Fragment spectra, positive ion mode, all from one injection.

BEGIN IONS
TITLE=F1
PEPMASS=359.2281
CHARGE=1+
246.145 62 C10H20N3O4+ (loss of C6H11NO)
229.155 31
229.118 60 C10H17N2O4+ (loss of C6H14N2O)
228.134 225 C10H18N3O3+ (loss of C6H13NO2)
212.091 41 C10H14NO4+ (loss of C6H17N3O)
211.108 37
201.142 79
201.123 68 C9H17N2O3+ (loss of C7H14N2O2)
200.139 780 C9H18N3O2+ (loss of C7H13NO3)
183.113 206 C9H15N2O2+ (loss of C7H16N2O3)
166.086 41 C9H12NO2+ (loss of C7H19N3O3)
155.118 182 C8H15N2O+
141.102 107 C7H13N2O+
132.102 72 C6H14NO2+
116.070 38
88.039 32
87.100 54
87.055 48 C3H7N2O+
86.096 999 C5H12N+
72.081 31
70.065 122 C4H8N+
69.070 47 C5H9+
END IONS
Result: Tentatively Asn-Leu-Ile, CCC(C)C(NC(=O)C(CC(C)C)NC(=O)C(N)CC(N)=O)C(=O)O or a related isomer (C16H30N4O5, [M+H]+). Likely class: Polypeptides. Retention time: 130 s.

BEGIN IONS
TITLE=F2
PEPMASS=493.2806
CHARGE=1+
493.280 999 C28H37N4O4+ (precursor)
464.254 63 C27H34N3O4+ (loss of CH3N)
450.238 49 C26H32N3O4+ (loss of C2H5N)
419.198 42 C25H27N2O4+ (loss of C3H10N2)
322.143 46 C20H20NO3+ (loss of C8H17N3O)
266.089 107
265.085 578 C17H13O3+
251.070 237 C16H11O3+
229.202 177 C11H25N4O+
214.191 111 C11H24N3O+
212.176 82 C11H22N3O+
155.118 407 C8H15N2O+
129.138 84 C7H17N2+
120.057 98 C8H8O+•
119.049 182 C8H7O+
112.112 115 C7H14N+
100.076 120 C5H10NO+
98.096 216 C6H12N+
86.096 146 C5H12N+
84.081 98 C5H10N+
72.081 66 C4H10N+
70.065 126 C4H8N+
END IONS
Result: Tentatively O=C1C2c3cc(ccc3OC2c2ccc(O)cc2)C2CC(O)=NCCCN1CCCCNCCCN2 or a related isomer (C28H36N4O4, [M+H]+). Retention time: 131 s.
Structure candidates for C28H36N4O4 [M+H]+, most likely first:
O=C1C2c3cc(ccc3OC2c2ccc(O)cc2)C2CC(O)=NCCCN1CCCCNCCCN2 (0.35)
O=C1CC2NCCCNCCCCN(CCCN1)C(=O)C=Cc1ccc(O)c(c1)Oc1ccc2cc1 (0.12)
O=C1CC2NCCCNCCCCN(CCCN1)C(=O)C1c3c(cccc32)OC1c1ccc(O)cc1 (0.11)
O=C1CC2NCCCCNCCCN(CCCN1)C(=O)C1c3cc2ccc3OC1c1ccc(O)cc1 (0.06)
something else (0.36)

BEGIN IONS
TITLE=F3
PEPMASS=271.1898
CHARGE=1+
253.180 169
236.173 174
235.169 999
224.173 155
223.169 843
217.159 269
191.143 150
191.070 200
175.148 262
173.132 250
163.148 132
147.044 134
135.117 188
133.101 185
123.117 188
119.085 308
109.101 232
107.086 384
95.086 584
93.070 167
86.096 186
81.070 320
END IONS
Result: Precursor loses H2O to 253.180, 2 H2O to 235.169, 3 H2O to 217.159. Low-mass fragments fit 163.148 C12H19+, 135.117 C10H15+, 123.117 C9H15+, 109.101 C8H13+, 107.086 C8H11+, 95.086 C7H11+, 93.070 C7H9+, 86.096 C5H12N+, 81.070 C6H9+. Retention time: 129 s.

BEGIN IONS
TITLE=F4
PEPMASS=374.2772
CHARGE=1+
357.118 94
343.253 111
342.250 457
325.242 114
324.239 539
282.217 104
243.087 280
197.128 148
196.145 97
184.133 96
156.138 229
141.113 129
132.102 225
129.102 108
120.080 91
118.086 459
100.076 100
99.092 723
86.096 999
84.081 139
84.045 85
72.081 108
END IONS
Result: Precursor loses CH4O to 342.250. Low-mass fragments fit 120.080 C8H10N+, 118.086 C5H12NO2+, 99.092 C5H11N2+, 86.096 C5H12N+, 84.081 C5H10N+, 84.045 C4H6NO+, 72.081 C4H10N+. Retention time: 131 s.

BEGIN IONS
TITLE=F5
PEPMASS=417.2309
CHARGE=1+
381.189 115 C18H27N3O6+•
363.181 101 C18H25N3O5+•
345.168 102 C18H23N3O4+•
317.174 105 C17H23N3O3+•
243.134 137 C11H19N2O4+ (loss of C7H14N2O3)
202.049 71 C11H8NO3+
201.124 74 C9H17N2O3+
197.128 95 C10H17N2O2+
172.072 143 C6H10N3O3+
157.098 115 C7H13N2O2+
140.068 70
132.102 129 C6H14NO2+
129.102 431 C6H13N2O+
120.080 70 C8H10N+
116.070 69 C5H10NO2+
102.055 171 C4H8NO2+
86.096 999 C5H12N+
84.081 178 C5H10N+
84.044 126 C4H6NO+
74.060 74 C3H8NO+
72.081 295 C4H10N+
70.065 226 C4H8N+
END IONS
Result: Tentative composition C18H33N4O7+. A better scan would help confirm this. Retention time: 128 s.

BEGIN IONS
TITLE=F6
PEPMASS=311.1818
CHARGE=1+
311.182 999 C15H28NaO5+ (precursor)
294.174 32
293.171 154 C15H26NaO4+ (loss of H2O)
288.180 11
265.178 19 C14H26NaO3+ (loss of CH2O2)
264.165 15
263.161 87 C14H24NaO3+ (loss of CH4O2)
256.173 7
148.059 6
147.067 8
146.063 16
134.096 6
120.081 9
110.071 8
86.096 13
84.081 8
70.065 10
END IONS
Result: Tentative composition C15H28NaO5+. Retention time: 128 s.

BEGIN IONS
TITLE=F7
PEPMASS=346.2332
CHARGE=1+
215.139 191 C10H19N2O3+ (loss of C6H13NO2)
204.065 91
188.148 99
187.144 999 C9H19N2O2+ (loss of C7H13NO3)
143.118 43 C7H15N2O+
142.123 56 C8H16NO+
140.071 36
113.107 45 C6H13N2+
101.071 137 C4H9N2O+
86.096 244 C5H12N+
84.081 32
74.060 78 C3H8NO+
72.081 32
END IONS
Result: Tentatively Thr-Leu-Ile, CCC(C)C(NC(=O)C(CC(C)C)NC(=O)C(N)C(C)O)C(=O)O or a related isomer (C16H31N3O5, [M+H]+). Likely class: Polypeptides. Retention time: 129 s.
Structure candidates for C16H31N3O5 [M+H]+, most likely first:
Thr-Ile-Ile, CCC(C)C(NC(=O)C(NC(=O)C(N)C(C)O)C(C)CC)C(=O)O (0.13)
Thr-Ile-Leu, CCC(C)C(NC(=O)C(N)C(C)O)C(=O)NC(CC(C)C)C(=O)O (0.07)
Thr-Leu-Ile, CCC(C)C(NC(=O)C(CC(C)C)NC(=O)C(N)C(C)O)C(=O)O (0.05)
something else (0.75)

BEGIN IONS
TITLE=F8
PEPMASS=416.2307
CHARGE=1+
382.194 67
381.190 269 C21H25N4O3+ (loss of H2O + NH3)
363.181 127 C21H23N4O2+ (loss of 2 H2O + NH3)
346.171 68
345.169 173 C21H21N4O+ (loss of H9NO3)
317.175 171
289.179 82 C18H25O3+ (loss of C3H5N5O)
271.168 104
219.134 61 C9H19N2O4+ (loss of C12H11N3)
215.139 69 C10H19N2O3+
201.122 104 C9H17N2O3+
187.107 65 C8H15N2O3+
173.128 102 C8H17N2O2+
172.071 166 C6H10N3O3+
129.102 170 C6H13N2O+
120.081 80 C8H10N+
116.070 137 C5H10NO2+
86.096 999 C5H12N+
84.081 165 C5H10N+
84.044 81 C4H6NO+
72.081 350 C4H10N+
70.065 230 C4H8N+
END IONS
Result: Likely formula C21H29N5O4 ([M+H]+, ion C21H30N5O4+). A better scan would help confirm this. Retention time: 130 s.

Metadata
Organism or sample type: Mus musculus
MS platform: Q Exactive
Method: C18 UHPLC, Q Exactive, positive mode
Strain: C57BL/6N
Material: feces
Dataset: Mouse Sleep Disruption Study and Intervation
